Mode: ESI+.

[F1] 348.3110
[348.3094,10000][precursor] [118.0863,5522][C5H12NO2+] [295.2270,2001] [162.1126,1947][C7H16NO3+] [85.1013,1652][C6H13+] [88.0758,1293][C4H10NO+] [277.2164,916] [222.1491,850] [144.1020,718][C7H14NO2+] [113.0961,558][C7H13O+]
What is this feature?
Likely formula C19H41NO4 ([M+H]+, ion C19H42NO4+). (p = 0.88). Retention time: 9.3 min.
Structure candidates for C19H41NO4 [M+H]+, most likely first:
- 1-[bis(2-hydroxyethyl)amino]-3-dodecoxypropan-2-ol, CCCCCCCCCCCCOCC(O)CN(CCO)CCO: 13%
- other: 87%

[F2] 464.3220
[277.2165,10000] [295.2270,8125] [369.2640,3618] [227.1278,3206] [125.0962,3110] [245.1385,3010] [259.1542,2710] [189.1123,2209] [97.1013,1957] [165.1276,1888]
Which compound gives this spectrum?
Low-mass fragments fit 165.1276 C11H17O+, 125.0962 C8H13O+, 97.1013 C7H13+. Ranked ion formulas (unconfirmed): C23H46NO8+ (73% of fragment height). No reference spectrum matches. Retention time: 9.3 min.

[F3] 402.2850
[286.2015,10000][C15H28NO4+] [402.2850,3337][precursor] [230.1389,1031][C11H20NO4+] [172.1333,947][C9H18NO2+] [158.1178,260] [151.1120,236]
Which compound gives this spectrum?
Tentative composition C21H40NO6+. (p = 0.79). Retention time: 9.3 min.

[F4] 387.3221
[115.0867,10000][C5H11N2O+] [369.3114,1121][C21H41N2O3+ (H2O lost)] [351.3011,1053][C21H39N2O2+ (2 H2O lost)] [116.0707,919][C5H10NO2+] [387.3246,377][precursor] [333.2904,330] [141.0658,259] [133.0967,253] [157.0972,237] [97.0760,226]
What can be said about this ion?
[M+H]+ of C21H42N2O4; a weak lead is 3-hydroxyhexadecanoyl ornithine, CCCCCCCCCCCCCC(O)CC(=O)NC(CCCN)C(=O)O or something close to it. Class: Carboxylic acids and derivatives. (p = 0.62). Retention time: 9.3 min.
Structure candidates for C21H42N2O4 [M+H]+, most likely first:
- 3-hydroxyhexadecanoyl ornithine, CCCCCCCCCCCCCC(O)CC(=O)NC(CCCN)C(=O)O: 62%
- other: 38%

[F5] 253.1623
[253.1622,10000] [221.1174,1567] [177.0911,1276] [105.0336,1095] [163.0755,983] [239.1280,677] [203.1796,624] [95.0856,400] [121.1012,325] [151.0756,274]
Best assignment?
Tentative composition C15H25OS+. Another ion of the same compound would help confirm this. Retention time: 9.3 min.

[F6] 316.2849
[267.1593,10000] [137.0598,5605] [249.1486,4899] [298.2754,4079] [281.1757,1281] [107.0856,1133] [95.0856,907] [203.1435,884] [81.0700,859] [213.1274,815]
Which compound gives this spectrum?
Tentative composition C18H38NO3+. Retention time: 9.4 min.

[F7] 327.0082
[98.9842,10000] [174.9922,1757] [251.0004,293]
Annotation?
Tentative composition C9H19Cl3O4P+. (p = 0.80). Retention time: 9.4 min.
Structure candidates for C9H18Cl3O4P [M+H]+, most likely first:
- Tris(2-chloropropyl) phosphate, CC(Cl)COP(=O)(OCC(C)Cl)OCC(C)Cl: 39%
- Tris(1-chloro-2-propyl)phosphate, CC(CCl)OP(=O)(OC(C)CCl)OC(C)CCl: 17%
- bis(1-chloropropan-2-yl) 2-chloropropyl phosphate, CC(Cl)COP(=O)(OC(C)CCl)OC(C)CCl: 6%
- 1-chloropropan-2-yl bis(2-chloropropyl) phosphate, CC(Cl)COP(=O)(OCC(C)Cl)OC(C)CCl: 4%
- Tris(3-chloropropyl) phosphate, O=P(OCCCCl)(OCCCCl)OCCCCl: 4%
- other: 30%

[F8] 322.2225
[187.0965,10000] [111.0441,3262][C6H7O2+] [155.0703,3174][C8H11O3+] [115.0754,2119][C6H11O2+] [143.0703,2029][C7H11O3+] [145.1223,1842][C8H17O2+] [161.0809,1802][C7H13O4+] [89.0598,1753][C4H9O2+] [129.0546,1243][C6H9O3+] [163.1328,1227][C8H19O3+]
Annotation?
The ion is C15H32NO6+. (p = 1.00). Retention time: 9.5 min.

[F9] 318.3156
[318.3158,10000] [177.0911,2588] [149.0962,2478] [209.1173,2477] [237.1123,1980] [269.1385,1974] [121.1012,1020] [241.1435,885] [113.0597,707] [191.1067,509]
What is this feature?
Low-mass fragments fit 121.1012 C9H13+, 113.0597 C6H9O2+. Formula: undetermined. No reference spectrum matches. Retention time: 9.5 min.

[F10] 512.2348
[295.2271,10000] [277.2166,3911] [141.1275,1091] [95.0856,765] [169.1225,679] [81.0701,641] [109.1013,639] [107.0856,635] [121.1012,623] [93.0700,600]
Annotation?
Low-mass fragments fit 169.1225 C10H17O2+, 141.1275 C9H17O+, 121.1012 C9H13+, 109.1013 C8H13+, 107.0856 C8H11+, 95.0856 C7H11+, 93.0700 C7H9+, 81.0701 C6H9+. Ranked ion formulas (unconfirmed): C21H38NO13+ (100% of fragment height); C22H42NO8S2+ (100% of fragment height). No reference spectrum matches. Retention time: 9.6 min.

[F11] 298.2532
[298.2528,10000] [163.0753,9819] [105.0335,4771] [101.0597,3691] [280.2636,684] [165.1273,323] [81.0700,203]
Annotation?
Tentative composition C21H32N+. Possibly formed in the source. Some main peaks are unassigned, so the spectrum may be mixed. Retention time: 9.6 min.

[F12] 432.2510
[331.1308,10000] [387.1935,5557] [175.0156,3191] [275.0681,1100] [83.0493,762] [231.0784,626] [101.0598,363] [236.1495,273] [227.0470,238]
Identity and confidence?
Losses from the precursor: C2H7N to 387.1935. Ranked ion formulas (unconfirmed): C21H39NO6P+ (100% of fragment height). Assuming C21H39NO6P+: peaks explained: 387.1935 C19H32O6P+, 331.1308 C15H24O6P+, 275.0681 C11H16O6P+, 231.0784 C10H16O4P+, 175.0156 C6H8O4P+, 83.0493 C5H7O+. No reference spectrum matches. Retention time: 9.7 min.

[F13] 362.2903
[277.2163,10000][C18H29O2+ (CH11NO3 lost)] [309.2424,9399][C19H33O3+ (2 H2O + NH3 lost)] [295.2268,5293][C18H31O3+ (CH9NO2 lost)] [121.1011,5269][C9H13+] [139.1117,4856][C9H15O+] [217.1435,3452][C11H21O4+] [95.0855,3020][C7H11+] [113.0960,3005][C7H13O+] [85.1013,2478][C6H13+] [183.1379,2351][C11H19O2+]
Best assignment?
Tentatively the lipid FA 18:1;O3 methyl ester (C19H36O5, [M+NH4]+). (p = 0.56). Retention time: 9.7 min.

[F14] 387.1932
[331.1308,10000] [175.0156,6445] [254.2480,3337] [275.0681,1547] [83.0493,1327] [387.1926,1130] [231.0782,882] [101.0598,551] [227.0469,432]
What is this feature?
Likely formula C21H26N2O5 ([M+H]+, ion C21H27N2O5+). Retention time: 9.7 min.

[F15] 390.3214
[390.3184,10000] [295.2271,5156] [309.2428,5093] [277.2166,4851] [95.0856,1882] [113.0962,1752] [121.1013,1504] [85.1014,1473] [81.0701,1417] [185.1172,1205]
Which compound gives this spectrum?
Ranked ion formulas (unconfirmed): C21H44NO5+ (92% of fragment height). Assuming C21H44NO5+: main product ions: 309.2428 C19H33O3+, 295.2271 C18H31O3+, 277.2166 C18H29O2+, 185.1172 C10H17O3+, 121.1013 C9H13+, 113.0962 C7H13O+, 95.0856 C7H11+, 85.1014 C6H13+, 81.0701 C6H9+. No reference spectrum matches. Retention time: 9.7 min.

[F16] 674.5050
[117.0910,10000][C6H13O2+] [175.1329,4492][C9H19O3+] [115.0754,2241][C6H11O2+] [233.1747,1525][C12H25O4+] [99.0804,607][C6H11O+] [101.0962,509][C6H13O+] [97.0649,472][C6H9O+] [291.2191,338] [157.1223,325] [87.0442,298]
Best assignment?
[M+NH4]+ of C33H68O12, probably PPG (11), CC(O)COC(C)COC(C)COC(C)COC(C)COC(C)COC(C)COC(C)COC(C)COC(C)COC(C)CO. Class: Organooxygen compounds. (p = 0.71). Retention time: 9.7 min.
Structure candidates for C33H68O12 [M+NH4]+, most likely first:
- PPG (11), CC(O)COC(C)COC(C)COC(C)COC(C)COC(C)COC(C)COC(C)COC(C)COC(C)COC(C)CO: 71%
- other: 29%

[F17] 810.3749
[155.0703,10000][C8H11O3+] [259.1177,1825][C12H19O6+] [87.0441,1713][C4H7O2+] [241.1071,1306][C12H17O5+] [345.1544,1240][C16H25O8+] [173.0810,1194][C8H13O4+] [191.0916,368] [431.1911,354] [277.1284,329] [363.1648,238]
What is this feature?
[M+NH4]+ of C36H56O19, probably CC(O)CC(=O)OC(C)CC(=O)OC(C)CC(=O)OC(C)CC(=O)OC(C)CC(=O)OC(C)CC(=O)OC(C)CC(=O)OC(C)CC(=O)OC(C)CC(=O)O. Class: Carboxylic acids and derivatives. (p = 0.75). Retention time: 9.7 min.
Structure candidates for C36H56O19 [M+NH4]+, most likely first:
- CC(O)CC(=O)OC(C)CC(=O)OC(C)CC(=O)OC(C)CC(=O)OC(C)CC(=O)OC(C)CC(=O)OC(C)CC(=O)OC(C)CC(=O)OC(C)CC(=O)O: 75%
- other: 25%

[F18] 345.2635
[277.2164,10000][C18H29O2+ (CH8O3 lost)] [85.1013,7178][C6H13+] [113.0961,6938][C7H13O+] [121.1012,4885][C9H13+] [309.2426,4336][C19H33O3+ (2 H2O lost)] [295.2270,4106][C18H31O3+ (CH6O2 lost)] [95.0856,4080][C7H11+] [139.1118,3726][C9H15O+] [149.0963,3013][C10H13O+] [81.0701,2810][C6H9+]
Best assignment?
Tentatively the lipid FA 18:1;O3 methyl ester (C19H36O5, [M+H]+). (p = 0.54). Retention time: 9.7 min.

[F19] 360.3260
[114.1278,10000][C7H16N+] [247.2003,5876] [85.1013,4090][C6H13+] [114.0915,3572][C6H12NO+] [163.1119,2776][C11H15O+] [298.3021,2556] [177.1275,2337][C12H17O+] [135.0805,2149][C9H11O+] [234.1808,1560] [100.1121,1234][C6H14N+]
Best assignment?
Likely formula C24H41NO ([M+H]+, ion C24H42NO+). (p = 0.71). Retention time: 9.7 min.

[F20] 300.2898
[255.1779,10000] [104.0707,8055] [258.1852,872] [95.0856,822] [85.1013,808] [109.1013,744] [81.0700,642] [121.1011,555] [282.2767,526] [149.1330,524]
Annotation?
The ion is C18H38NO2+. Retention time: 9.9 min.

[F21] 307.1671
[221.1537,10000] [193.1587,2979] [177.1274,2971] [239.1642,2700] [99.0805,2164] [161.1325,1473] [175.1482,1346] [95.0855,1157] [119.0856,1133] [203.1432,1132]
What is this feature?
Low-mass fragments fit 161.1325 C12H17+, 119.0856 C9H11+, 99.0805 C6H11O+, 95.0855 C7H11+. Ranked ion formulas (unconfirmed): C14H28O5P+ (96% of fragment height). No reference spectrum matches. Retention time: 10.0 min.

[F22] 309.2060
[137.0596,10000][C8H9O2+] [277.1797,5151][C17H25O3+ (CH4O lost)] [295.1903,1982][C17H27O4+ (CH2 lost)] [231.1743,1542][C16H23O+ (C2H6O3 lost)] [111.0440,1393][C6H7O2+] [249.1848,1313][C16H25O2+ (C2H4O2 lost)] [203.1794,1002][C15H23+] [81.0700,829][C6H9+] [161.0960,695][C11H13O+] [147.1167,644][C11H15+]
Best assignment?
Likely formula C18H28O4 ([M+H]+, ion C18H29O4+). (p = 0.80). Retention time: 10.1 min.

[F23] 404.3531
[85.0285,10000][C4H5O2+] [86.0319,3800] [87.0326,3759] [386.3787,1318] [345.2807,1082] [88.0360,896] [295.2270,799] [95.0855,628][C7H11+] [277.2156,563][C18H29O2+] [81.0701,532][C6H9+]
What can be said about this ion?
Tentative composition C26H46NO2+. Possibly formed in the source. (p = 0.55). Retention time: 10.1 min.

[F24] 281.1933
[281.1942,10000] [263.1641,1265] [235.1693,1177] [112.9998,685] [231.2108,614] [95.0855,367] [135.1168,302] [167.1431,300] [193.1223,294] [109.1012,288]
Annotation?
Low-mass fragments fit 167.1431 C11H19O+, 135.1168 C10H15+, 109.1012 C8H13+, 95.0855 C7H11+. Formula: undetermined. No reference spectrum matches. Retention time: 10.1 min.

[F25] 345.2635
[277.2162,10000][C18H29O2+ (CH8O3 lost)] [121.1011,7236][C9H13+] [95.0855,6304][C7H11+] [139.1116,6182][C9H15O+] [113.0960,5996][C7H13O+] [309.2423,5503][C19H33O3+ (2 H2O lost)] [85.1012,5264][C6H13+] [165.1273,3823][C11H17O+] [81.0700,3633][C6H9+] [93.0699,3372][C7H9+]
Annotation?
Tentatively the lipid FA 18:1;O3 methyl ester (C19H36O5, [M+H]+). (p = 0.54). Retention time: 10.1 min.

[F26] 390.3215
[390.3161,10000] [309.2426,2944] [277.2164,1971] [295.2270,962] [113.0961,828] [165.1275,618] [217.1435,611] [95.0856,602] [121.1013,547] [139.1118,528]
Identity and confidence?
Ranked ion formulas (unconfirmed): C21H44NO5+ (96% of fragment height). Assuming C21H44NO5+: assigned ions: 309.2426 C19H33O3+, 295.2270 C18H31O3+, 277.2164 C18H29O2+, 217.1435 C11H21O4+, 165.1275 C11H17O+, 139.1118 C9H15O+, 121.1013 C9H13+, 113.0961 C7H13O+, 95.0856 C7H11+. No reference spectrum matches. Retention time: 10.2 min.

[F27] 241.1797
[101.0598,10000][C5H9O2+] [111.0441,6226][C6H7O2+] [129.0546,3081][C6H9O3+] [83.0493,2278][C5H7O+] [200.2009,1290] [147.0652,905]
Identity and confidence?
[M+H-H2O]+ of C14H26O4; best candidate, uncertain: dibutyladipate, CCCCOC(=O)CCCCC(=O)OCCCC. (p = 0.52). Retention time: 10.2 min.
Structure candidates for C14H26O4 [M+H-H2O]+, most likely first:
- dibutyladipate, CCCCOC(=O)CCCCC(=O)OCCCC: 52%
- Diisobutyl adipate, CC(C)COC(=O)CCCCC(=O)OCC(C)C: 10%
- 6-octoxy-6-oxohexanoic acid, CCCCCCCCOC(=O)CCCCC(=O)O: 5%
- Mono(2-ethylhexyl) adipate, CCCCC(CC)COC(=O)CCCCC(=O)O: 5%
- other: 28%

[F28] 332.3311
[332.3311,10000][precursor] [91.0543,3826][C7H7+] [240.2686,2361][C16H34N+ (C7H8 lost)] [291.1755,197]
Best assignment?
[M]+ of C23H42N; a weak lead is Benzyl-dimethyl-tetradecylammonium, CCCCCCCCCCCCCC[N+](C)(C)Cc1ccccc1 or something close to it. Class: Benzene and substituted derivatives. (p = 0.69). Retention time: 10.2 min.
Structure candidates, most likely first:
- Benzyl-dimethyl-tetradecylammonium, CCCCCCCCCCCCCC[N+](C)(C)Cc1ccccc1 as [M]+: 69%
- Piptamine(antibiotic), CCCCCCCCCCCCCCCN(C)Cc1ccccc1 as [M+H]+: 3%
- N-benzylhexadecan-1-amine, CCCCCCCCCCCCCCCCNCc1ccccc1 as [M+H]+: 3%
- other: 25%

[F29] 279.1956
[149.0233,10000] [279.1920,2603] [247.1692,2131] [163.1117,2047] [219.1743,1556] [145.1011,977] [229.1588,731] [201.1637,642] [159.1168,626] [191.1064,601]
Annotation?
The ion is C17H27O3+. Retention time: 10.2 min.

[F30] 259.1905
[129.0545,10000][C6H9O3+] [111.0440,8999][C6H7O2+] [101.0597,8896][C5H9O2+] [147.0651,8018][C6H11O4+] [83.0492,1317][C5H7O+] [259.1944,306]
Identity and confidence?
[M+H]+ of C14H26O4; probably Mono(2-ethylhexyl) adipate, CCCCC(CC)COC(=O)CCCCC(=O)O or a near isomer. Class: Fatty Acyls. (p = 0.82). Retention time: 10.2 min.
Structure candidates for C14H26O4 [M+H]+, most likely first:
- Mono(2-ethylhexyl) adipate, CCCCC(CC)COC(=O)CCCCC(=O)O: 20%
- Diisobutyl adipate, CC(C)COC(=O)CCCCC(=O)OCC(C)C: 4%
- other: 76%

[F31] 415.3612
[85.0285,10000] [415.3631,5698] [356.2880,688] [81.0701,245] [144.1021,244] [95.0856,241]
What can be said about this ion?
Likely the lipid CAR 17:0 (C24H48NO4, [M]+). What was isolated is the M+1 isotope of that ion. (p = 0.78). Retention time: 10.3 min.

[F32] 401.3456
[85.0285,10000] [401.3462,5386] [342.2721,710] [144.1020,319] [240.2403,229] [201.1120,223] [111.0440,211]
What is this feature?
Tentative composition C23H46NO4+. Class: Fatty Acyls. What was isolated is the M+1 isotope of that ion. (p = 0.86). Retention time: 10.3 min.

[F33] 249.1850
[249.1849,10000][precursor] [193.1222,7407][C12H17O2+ (*c1cc(C(C)=O)cc(C(C)(C)C)c1O)] [137.0597,1096][C8H9O2+]
Which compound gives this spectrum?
[M+H]+ of C16H24O2, probably 3',5'-Bis(tert-butyl)-4'-hydroxyacetophenone, CC(=O)c1cc(C(C)(C)C)c(O)c(C(C)(C)C)c1. (p = 0.86). Retention time: 10.4 min.
Structure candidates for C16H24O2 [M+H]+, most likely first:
- 3',5'-Bis(tert-butyl)-4'-hydroxyacetophenone, CC(=O)c1cc(C(C)(C)C)c(O)c(C(C)(C)C)c1: 86%
- 1-(3,5-dibutyl-4-hydroxyphenyl)ethanone, CCCCc1cc(C(C)=O)cc(CCCC)c1O: 4%
- other: 10%

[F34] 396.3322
[89.0598,10000][C4H9O2+] [133.0859,6608][C6H13O3+] [239.1490,4735][C10H23O6+] [379.3056,1805][C20H43O6+ (NH3 lost)] [85.1013,1710][C6H13+] [177.1122,1011][C8H17O4+] [123.1168,734][C9H15+] [151.0966,584][C6H15O4+] [81.0701,513][C6H9+] [195.1226,411][C8H19O5+]
Annotation?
[M+NH4]+ of C20H42O6; a weak lead is 2-[2-[2-[2-(2-decoxyethoxy)ethoxy]ethoxy]ethoxy]ethanol, CCCCCCCCCCOCCOCCOCCOCCOCCO or something close to it. Class: Organooxygen compounds. (p = 0.50). Retention time: 10.4 min.
Structure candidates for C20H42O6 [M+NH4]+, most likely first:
- 2-[2-[2-[2-(2-decoxyethoxy)ethoxy]ethoxy]ethoxy]ethanol, CCCCCCCCCCOCCOCCOCCOCCOCCO: 50%
- CCCCC(C)CCCCOCCOCCOCCOCCOCCO: 6%
- CCCCCCC(C)CCOCCOCCOCCOCCOCCO: 5%
- CC(C)CCCCCCCOCCOCCOCCOCCOCCO: 4%
- CCCCCC(C)CCCOCCOCCOCCOCCOCCO: 4%
- other: 31%

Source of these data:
Source given for the study: environmental samples
Acquired on: Q Exactive
Study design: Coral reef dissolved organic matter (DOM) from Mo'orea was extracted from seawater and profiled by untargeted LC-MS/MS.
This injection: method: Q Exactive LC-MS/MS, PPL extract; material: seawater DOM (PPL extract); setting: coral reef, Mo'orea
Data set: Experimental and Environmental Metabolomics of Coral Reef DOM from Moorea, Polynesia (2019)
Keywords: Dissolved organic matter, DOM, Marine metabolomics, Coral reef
